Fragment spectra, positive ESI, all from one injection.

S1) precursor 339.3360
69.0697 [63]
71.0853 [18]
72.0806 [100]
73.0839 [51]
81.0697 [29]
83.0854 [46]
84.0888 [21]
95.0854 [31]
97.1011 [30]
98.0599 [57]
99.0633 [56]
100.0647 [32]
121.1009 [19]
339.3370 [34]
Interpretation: C21H43N2O+; most likely C21H42N2O as [M+H]+. No structure assigned. Confidence 0.76. Retention time: 1010 s.
Peaks:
  69.0697 = C5H9+
  71.0853 = C5H11+
  72.0806 = C4H10N+
  81.0697 = C6H9+
  83.0854 = C6H11+
  95.0854 = C7H11+
  97.1011 = C7H13+
  98.0599 = C5H8NO+
  121.1009 = C9H13+
  339.3370 = C21H43N2O+ precursor

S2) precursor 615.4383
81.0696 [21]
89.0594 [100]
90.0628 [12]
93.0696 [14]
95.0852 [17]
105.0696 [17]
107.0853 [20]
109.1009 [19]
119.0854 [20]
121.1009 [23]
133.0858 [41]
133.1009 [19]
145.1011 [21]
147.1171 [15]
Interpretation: Low-mass fragments fit 147.1171 C11H15+, 145.1011 C11H13+, 133.1009 C10H13+, 133.0858 C6H13O3+, 121.1009 C9H13+, 119.0854 C9H11+, 109.1009 C8H13+, 107.0853 C8H11+, 105.0696 C8H9+, 95.0852 C7H11+, 93.0696 C7H9+, 89.0594 C4H9O2+, 81.0696 C6H9+. Retention time: 1010 s.

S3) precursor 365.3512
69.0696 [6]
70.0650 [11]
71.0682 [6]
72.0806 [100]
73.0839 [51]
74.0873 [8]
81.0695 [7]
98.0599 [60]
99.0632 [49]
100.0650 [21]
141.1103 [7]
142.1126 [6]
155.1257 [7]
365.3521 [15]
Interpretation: A weak lead: FA 19:2 amide of putrescine, C23H44N2O, [M+H]+. Confidence 0.57. Retention time: 1010 s.
Peaks:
  69.0696 = C5H9+
  70.0650 = C4H8N+
  72.0806 = C4H10N+
  81.0695 = C6H9+
  98.0599 = C5H8NO+
  365.3521 = C23H45N2O+ precursor

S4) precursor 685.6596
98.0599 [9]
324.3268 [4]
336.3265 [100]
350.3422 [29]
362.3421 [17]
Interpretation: Formula candidates: C45H85N2O2+ (88% of fragment height). If right, neutral C45H84N2O2, [M+H]+. Assuming C45H85N2O2+: fragments: 362.3421 C24H44NO+, 350.3422 C23H44NO+, 336.3265 C22H42NO+, 98.0599 C5H8NO+. Retention time: 1013 s.

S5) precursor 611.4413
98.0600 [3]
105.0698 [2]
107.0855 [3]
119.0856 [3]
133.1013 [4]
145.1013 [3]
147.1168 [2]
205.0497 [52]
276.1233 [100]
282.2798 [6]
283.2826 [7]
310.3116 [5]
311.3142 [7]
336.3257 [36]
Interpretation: Formula candidates: C37H59N2O5+ (73% of fragment height). Retention time: 1013 s.

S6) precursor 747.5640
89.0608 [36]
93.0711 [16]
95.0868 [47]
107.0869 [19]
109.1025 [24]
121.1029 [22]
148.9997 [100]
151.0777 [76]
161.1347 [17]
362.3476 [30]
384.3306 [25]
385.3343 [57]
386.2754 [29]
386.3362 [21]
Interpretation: Tentative composition C40H80N2O8P+. Retention time: 1018 s.

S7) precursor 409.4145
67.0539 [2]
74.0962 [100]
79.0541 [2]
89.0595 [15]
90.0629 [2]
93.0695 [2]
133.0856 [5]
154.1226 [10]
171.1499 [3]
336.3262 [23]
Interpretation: Low-mass fragments fit 154.1226 C9H16NO+, 89.0595 C4H9O2+, 74.0962 C4H12N+. Formula candidates: C26H53N2O+ (65% of fragment height). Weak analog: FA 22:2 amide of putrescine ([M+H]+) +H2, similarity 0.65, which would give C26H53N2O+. Retention time: 1019 s.

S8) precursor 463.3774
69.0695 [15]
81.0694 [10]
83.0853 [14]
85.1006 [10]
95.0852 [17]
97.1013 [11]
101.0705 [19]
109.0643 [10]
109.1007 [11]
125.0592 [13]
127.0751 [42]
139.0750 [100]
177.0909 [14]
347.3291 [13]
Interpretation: C29H51O4+; most likely C29H50O4 as [M+H]+. No structure assigned. Confidence 0.84. Retention time: 1019 s.
Ranked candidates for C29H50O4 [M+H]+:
  Alpha-Tocospiro A, CC(=O)C1(O)C(C)=C(C)C(=O)C12CCC(C)(CCCC(C)CCCC(C)CCCC(C)C)O2 0.15
  CC(=O)C12OC(C)(CCCC(C)CCCC(C)CCCC(C)C)CCC1(O)C(=O)C(C)=C2C 0.09
  CC1=C(CCC(C)(O)CCCC(C)CCCC(C)CCCC(C)C)C(=O)C2(C)OC2(C)C1=O 0.05
  CC1=C(C)C(=O)C2(C)OC(C)(CCCC(C)CCCC(C)CCCC(C)C)CCC2(O)C1=O 0.04
  CC1=C(C)C(=O)C2(CCC(C)(O)CCCC(C)CCCC(C)CCCC(C)C)OC2(C)C1=O 0.04
  something else 0.63
Peaks:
  69.0695 = C5H9+
  81.0694 = C6H9+
  83.0853 = C6H11+
  85.1006 = C6H13+
  95.0852 = C7H11+
  97.1013 = C7H13+
  109.0643 = C7H9O+
  109.1007 = C8H13+
  125.0592 = C7H9O2+
  127.0751 = C7H11O2+
  139.0750 = C8H11O2+
  177.0909 = C11H13O2+
  347.3291 = C24H43O+

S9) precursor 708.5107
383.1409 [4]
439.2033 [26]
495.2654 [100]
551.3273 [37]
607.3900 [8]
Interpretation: Formula candidates: C44H71NO4P+ (100% of fragment height). Retention time: 1028 s.

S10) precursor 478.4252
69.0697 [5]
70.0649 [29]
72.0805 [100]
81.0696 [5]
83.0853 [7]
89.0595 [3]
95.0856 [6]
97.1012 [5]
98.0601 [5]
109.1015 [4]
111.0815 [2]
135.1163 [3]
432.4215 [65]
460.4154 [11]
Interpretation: C30H56NO3+; most likely C30H55NO3 as [M+H]+. No structure assigned. Confidence 0.83. Retention time: 1033 s.
Peaks:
  69.0697 = C5H9+
  70.0649 = C4H8N+
  72.0805 = C4H10N+
  81.0696 = C6H9+
  83.0853 = C6H11+
  95.0856 = C7H11+
  97.1012 = C7H13+
  98.0601 = C5H8NO+
  460.4154 = C30H54NO2+ (H2O lost)

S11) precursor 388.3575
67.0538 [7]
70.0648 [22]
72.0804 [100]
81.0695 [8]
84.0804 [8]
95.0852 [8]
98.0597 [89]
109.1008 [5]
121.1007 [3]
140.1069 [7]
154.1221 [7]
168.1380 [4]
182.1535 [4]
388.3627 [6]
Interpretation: A weak lead: FA 22:3 amide of pyrrolidine, C26H45NO, [M+H]+. Confidence 0.61. Retention time: 1034 s.
Peaks:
  67.0538 = C5H7+
  70.0648 = C4H8N+
  72.0804 = C4H10N+
  81.0695 = C6H9+
  84.0804 = C5H10N+
  95.0852 = C7H11+
  98.0597 = C5H8NO+
  109.1008 = C8H13+
  140.1069 = C8H14NO+
  154.1221 = C9H16NO+
  168.1380 = C10H18NO+
  182.1535 = C11H20NO+

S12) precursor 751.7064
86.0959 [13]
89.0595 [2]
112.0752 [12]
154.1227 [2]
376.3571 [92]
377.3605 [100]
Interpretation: Tentative composition C50H91N2O2+. This ion alone may not settle the call. Confidence 0.70. Retention time: 1040 s.
Peaks:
  86.0959 = C5H12N+
  112.0752 = C6H10NO+
  376.3571 = C25H46NO+

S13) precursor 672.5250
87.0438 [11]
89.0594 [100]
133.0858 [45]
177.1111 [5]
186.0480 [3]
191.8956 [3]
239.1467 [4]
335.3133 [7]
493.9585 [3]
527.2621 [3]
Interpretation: C34H74NO11+; most likely C34H70O11 as [M+NH4]+. No structure assigned. Likely class: Organooxygen compounds. Confidence 0.90. Retention time: 1040 s.
Ranked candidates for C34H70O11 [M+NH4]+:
  CCCCCCCCCCCCCCOCCOCCOCCOCCOCCOCCOCCOCCOCCOCCO 0.28
  CCCCCCCCCCCCC(C)OCCOCCOCCOCCOCCOCCOCCOCCOCCOCCO (in silico) 0.05
  something else 0.67
Peaks:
  87.0438 = C4H7O2+
  89.0594 = C4H9O2+
  133.0858 = C6H13O3+
  177.1111 = C8H17O4+

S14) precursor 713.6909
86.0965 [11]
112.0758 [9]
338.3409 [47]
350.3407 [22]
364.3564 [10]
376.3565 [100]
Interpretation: Formula candidates: C47H89N2O2+ (100% of fragment height). Assuming C47H89N2O2+: peaks explained: 376.3565 C25H46NO+, 364.3564 C24H46NO+, 350.3407 C23H44NO+, 338.3409 C22H44NO+, 112.0758 C6H10NO+, 86.0965 C5H12N+. Retention time: 1041 s.

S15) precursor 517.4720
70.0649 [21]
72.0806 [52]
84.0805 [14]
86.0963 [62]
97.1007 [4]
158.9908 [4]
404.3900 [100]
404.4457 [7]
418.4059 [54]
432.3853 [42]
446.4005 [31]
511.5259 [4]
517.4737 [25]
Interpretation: Low-mass fragments fit 86.0963 C5H12N+, 84.0805 C5H10N+, 72.0806 C4H10N+, 70.0649 C4H8N+. Retention time: 1041 s.

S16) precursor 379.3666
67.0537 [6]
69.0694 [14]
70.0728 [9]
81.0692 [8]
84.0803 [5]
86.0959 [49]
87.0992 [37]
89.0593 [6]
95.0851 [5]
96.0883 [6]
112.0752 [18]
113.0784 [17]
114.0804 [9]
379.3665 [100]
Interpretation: Low-mass fragments fit 112.0752 C6H10NO+, 95.0851 C7H11+, 89.0593 C4H9O2+, 86.0959 C5H12N+, 84.0803 C5H10N+, 81.0692 C6H9+, 69.0694 C5H9+, 67.0537 C5H7+. Retention time: 1045 s.

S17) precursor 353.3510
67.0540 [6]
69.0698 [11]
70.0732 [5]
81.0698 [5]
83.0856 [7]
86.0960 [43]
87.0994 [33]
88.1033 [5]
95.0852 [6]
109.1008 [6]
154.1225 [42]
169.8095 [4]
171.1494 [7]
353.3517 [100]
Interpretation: Low-mass fragments fit 171.1494 C9H19N2O+, 154.1225 C9H16NO+, 109.1008 C8H13+, 95.0852 C7H11+, 86.0960 C5H12N+, 83.0856 C6H11+, 81.0698 C6H9+, 69.0698 C5H9+, 67.0540 C5H7+. Retention time: 1047 s.

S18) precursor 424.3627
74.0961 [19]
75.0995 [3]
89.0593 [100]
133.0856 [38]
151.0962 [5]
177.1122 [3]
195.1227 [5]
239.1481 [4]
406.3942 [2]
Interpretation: [M+NH4]+ of C22H46O6; a weak lead is Laureth-5, CCCCCCCCCCCCOCCOCCOCCOCCOCCO or something close to it. Likely class: Organooxygen compounds. Confidence 0.56. Retention time: 1047 s.
Ranked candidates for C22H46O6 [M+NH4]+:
  Laureth-5, CCCCCCCCCCCCOCCOCCOCCOCCOCCO 0.56
  CCCCCCCCCCC(C)OCCOCCOCCOCCOCCO 0.18
  CCCCCCCCCC(CC)OCCOCCOCCOCCOCCO 0.04
  something else 0.22
Peaks:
  151.0962 = C6H15O4+
  195.1227 = C8H19O5+

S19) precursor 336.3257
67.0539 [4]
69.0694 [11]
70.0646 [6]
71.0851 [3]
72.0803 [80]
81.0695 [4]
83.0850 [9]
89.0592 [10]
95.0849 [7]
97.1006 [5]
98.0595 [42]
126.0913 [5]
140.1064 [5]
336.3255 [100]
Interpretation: C22H42NO+; most likely C22H41NO as [M+H]+. No structure assigned. Likely class: Pyrrolidines. Confidence 0.92. Retention time: 1049 s.
Peaks:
  67.0539 = C5H7+
  69.0694 = C5H9+
  70.0646 = C4H8N+
  71.0851 = C5H11+
  72.0803 = C4H10N+
  81.0695 = C6H9+
  83.0850 = C6H11+
  95.0849 = C7H11+
  97.1006 = C7H13+
  98.0595 = C5H8NO+
  126.0913 = C7H12NO+
  140.1064 = C8H14NO+
  336.3255 = C22H42NO+ precursor

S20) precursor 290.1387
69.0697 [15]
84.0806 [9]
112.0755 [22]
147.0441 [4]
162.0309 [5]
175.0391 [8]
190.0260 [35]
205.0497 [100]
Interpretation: [M+H]+ of C16H19NO4; a weak lead is COc1cc2c(cc1C=CC(=O)N1CCCCC1)OCO2 or something close to it. Confidence 0.52. Retention time: 1056 s.
Ranked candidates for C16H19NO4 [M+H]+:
  COc1cc2c(cc1C=CC(=O)N1CCCCC1)OCO2 0.40
  COc1cc(C=CC(=O)N2CCCCC2)cc2c1OCO2 0.04
  something else 0.56
Peaks:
  69.0697 = C5H9+
  84.0806 = C5H10N+
  112.0755 = C6H10NO+
  147.0441 = C9H7O2+
  175.0391 = C10H7O3+
  190.0260 = C10H6O4+•
  205.0497 = C11H9O4+ (C5H11N lost)

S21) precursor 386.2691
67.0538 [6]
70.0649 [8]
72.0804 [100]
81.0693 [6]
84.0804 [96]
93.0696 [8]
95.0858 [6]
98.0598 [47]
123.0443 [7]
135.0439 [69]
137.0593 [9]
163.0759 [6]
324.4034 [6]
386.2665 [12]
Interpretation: [M+H]+ of C24H35NO3; a weak lead is O=C(CCCCCCCCCCC=Cc1ccc2c(c1)OCO2)N1CCCC1 or something close to it. Likely class: Benzodioxoles. Confidence 0.52. Retention time: 1059 s.
Ranked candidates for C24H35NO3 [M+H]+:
  O=C(CCCCCCCCCCC=Cc1ccc2c(c1)OCO2)N1CCCC1 0.32
  something else 0.68
Peaks:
  67.0538 = C5H7+
  70.0649 = C4H8N+
  72.0804 = C4H10N+
  81.0693 = C6H9+
  84.0804 = C5H10N+
  93.0696 = C7H9+
  95.0858 = C7H11+
  98.0598 = C5H8NO+
  123.0443 = C7H7O2+
  135.0439 = C8H7O2+
  137.0593 = C8H9O2+
  163.0759 = C10H11O2+
  386.2665 = C24H36NO3+ precursor

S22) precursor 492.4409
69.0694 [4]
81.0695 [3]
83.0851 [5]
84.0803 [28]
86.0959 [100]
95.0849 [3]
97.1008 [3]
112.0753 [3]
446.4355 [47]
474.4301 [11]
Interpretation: A weak lead: FA 26:2;O2 amide of piperidine, C31H57NO3, [M+H]+. Confidence 0.60. Retention time: 1060 s.
Peaks:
  83.0851 = C6H11+
  84.0803 = C5H10N+
  86.0959 = C5H12N+
  446.4355 = C30H56NO+ (CH2O2 lost)
  474.4301 = C31H56NO2+ (H2O lost)

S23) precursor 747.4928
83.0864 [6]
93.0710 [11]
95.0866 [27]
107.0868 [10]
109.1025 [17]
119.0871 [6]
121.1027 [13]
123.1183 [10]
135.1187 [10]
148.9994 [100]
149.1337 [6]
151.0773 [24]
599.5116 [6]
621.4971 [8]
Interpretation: Ion formula C41H73NaO8P+; adduct and structure open. This ion alone may not settle the call. Retention time: 1061 s.

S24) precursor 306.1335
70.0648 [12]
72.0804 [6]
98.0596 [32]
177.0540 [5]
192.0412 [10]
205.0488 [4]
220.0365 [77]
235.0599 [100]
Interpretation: [M+H]+ of C16H19NO5; a weak lead is COc1c(C=CC(=O)N2CCCC2)cc2c(c1OC)OCO2 or something close to it. Confidence 0.51. Retention time: 1063 s.
Ranked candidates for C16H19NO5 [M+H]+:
  COc1c(C=CC(=O)N2CCCC2)cc2c(c1OC)OCO2 0.29
  COc1cc(C=CC(=O)N2CCCC2)c(OC)c2c1OCO2 0.29
  something else 0.42
Peaks:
  70.0648 = C4H8N+
  72.0804 = C4H10N+
  98.0596 = C5H8NO+
  177.0540 = C10H9O3+
  192.0412 = C10H8O4+•
  220.0365 = C11H8O5+•
  235.0599 = C12H11O5+ (C4H9N lost)

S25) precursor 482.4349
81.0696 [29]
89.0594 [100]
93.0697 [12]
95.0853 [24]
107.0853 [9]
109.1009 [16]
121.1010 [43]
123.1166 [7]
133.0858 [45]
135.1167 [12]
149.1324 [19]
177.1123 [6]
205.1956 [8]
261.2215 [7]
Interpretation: Low-mass fragments fit 149.1324 C11H17+, 135.1167 C10H15+, 133.0858 C6H13O3+, 123.1166 C9H15+, 121.1010 C9H13+, 109.1009 C8H13+, 107.0853 C8H11+, 95.0853 C7H11+, 93.0697 C7H9+, 89.0594 C4H9O2+, 81.0696 C6H9+. Retention time: 1065 s.

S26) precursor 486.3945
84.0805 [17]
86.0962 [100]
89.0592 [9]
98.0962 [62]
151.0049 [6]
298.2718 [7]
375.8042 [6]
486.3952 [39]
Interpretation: Tentative composition C31H52NO3+. Confidence 0.63. Retention time: 1066 s.
Ranked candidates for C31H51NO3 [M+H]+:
  CC12CCC3C(C(CCCCCCC(=O)N4CCCCC4)CC4CC(=O)CCC43C)C1CCC2O 0.12
  something else 0.88
Peaks:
  84.0805 = C5H10N+
  86.0962 = C5H12N+
  98.0962 = C6H12N+
  486.3952 = C31H52NO3+ precursor

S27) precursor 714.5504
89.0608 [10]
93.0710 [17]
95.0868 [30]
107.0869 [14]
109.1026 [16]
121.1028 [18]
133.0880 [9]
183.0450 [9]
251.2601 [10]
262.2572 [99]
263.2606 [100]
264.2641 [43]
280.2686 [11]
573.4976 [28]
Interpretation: Likely the lipid HexCer 34:2;O3 (C40H75NO9, [M+H]+). Retention time: 1067 s.

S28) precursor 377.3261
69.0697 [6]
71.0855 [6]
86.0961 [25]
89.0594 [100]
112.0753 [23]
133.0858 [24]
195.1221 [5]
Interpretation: Low-mass fragments fit 133.0858 C6H13O3+, 112.0753 C6H10NO+, 89.0594 C4H9O2+, 86.0961 C5H12N+, 71.0855 C5H11+, 69.0697 C5H9+. Retention time: 1072 s.

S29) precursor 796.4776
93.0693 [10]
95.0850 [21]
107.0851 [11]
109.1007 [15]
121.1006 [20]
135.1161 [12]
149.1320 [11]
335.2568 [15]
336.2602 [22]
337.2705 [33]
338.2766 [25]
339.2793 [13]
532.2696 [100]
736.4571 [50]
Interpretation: Precursor loses C2H4O2 to 736.4571. Low-mass fragments fit 149.1320 C11H17+, 135.1161 C10H15+, 121.1006 C9H13+, 109.1007 C8H13+, 107.0851 C8H11+, 95.0850 C7H11+, 93.0693 C7H9+. Retention time: 1075 s.

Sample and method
Species: Piper
Instrument: Orbitrap ID-X
Preparation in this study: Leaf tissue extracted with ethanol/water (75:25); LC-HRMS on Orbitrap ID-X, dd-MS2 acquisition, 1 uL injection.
Extract: ethanol/water 75:25
Method: LC-HRMS Orbitrap ID-X, dd-MS2, 1 uL injection
Material: leaf
Project: Piper Plants LC-HRMS Screening
